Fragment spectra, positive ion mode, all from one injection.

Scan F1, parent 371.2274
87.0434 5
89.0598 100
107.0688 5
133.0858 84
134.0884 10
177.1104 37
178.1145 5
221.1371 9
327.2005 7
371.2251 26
Fragments: 327.2005 C14H31O8+, 221.1371 C10H21O5+, 133.0858 C6H13O3+, 89.0598 C4H9O2+, 87.0434 C4H7O2+. Likely Octaethylene glycol, OCCOCCOCCOCCOCCOCCOCCOCCO (C16H34O9, [M+H]+). Class: Organooxygen compounds. Eluted at 0.5 min.
Structure candidates for C16H34O9 [M+H]+, most likely first: Octaethylene glycol, OCCOCCOCCOCCOCCOCCOCCOCCO (0.90) | none of these (0.10)

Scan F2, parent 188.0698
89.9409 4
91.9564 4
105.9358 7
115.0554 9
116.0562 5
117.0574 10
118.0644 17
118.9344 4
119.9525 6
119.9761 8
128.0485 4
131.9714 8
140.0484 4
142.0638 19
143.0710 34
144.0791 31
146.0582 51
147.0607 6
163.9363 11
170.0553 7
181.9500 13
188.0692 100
Neutral losses: C2H2O to 146.0582, CO2 to 144.0791, CH2O2 to 142.0638. Fragments: 142.0638 C10H8N+, 118.0644 C8H8N+. Ion formula C11H10NO2+; adduct and structure open. Eluted at 0.6 min.

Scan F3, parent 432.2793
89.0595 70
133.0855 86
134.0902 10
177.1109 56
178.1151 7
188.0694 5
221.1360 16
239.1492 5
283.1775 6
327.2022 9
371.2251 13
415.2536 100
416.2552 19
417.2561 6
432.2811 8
Neutral losses: NH3 to 415.2536. Main product ions: 415.2536 C18H39O10+, 133.0855 C6H13O3+, 89.0595 C4H9O2+. Likely Nonaethylene glycol, OCCOCCOCCOCCOCCOCCOCCOCCOCCO (C18H38O10, [M+NH4]+). Class: Organooxygen compounds. Eluted at 0.6 min.
Structure candidates for C18H38O10 [M+NH4]+, most likely first: Nonaethylene glycol, OCCOCCOCCOCCOCCOCCOCCOCCOCCO (0.84) | none of these (0.16)

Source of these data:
Sample origin: Homo sapiens
MS platform: maXis
Study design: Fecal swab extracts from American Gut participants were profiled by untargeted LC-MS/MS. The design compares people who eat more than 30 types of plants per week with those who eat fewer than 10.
Extract: 90% ethanol-water
Material: feces (swab extract)
Study: AMG Veg 500 09222016
Tags: fecal, American Gut, plant eaters
Accession: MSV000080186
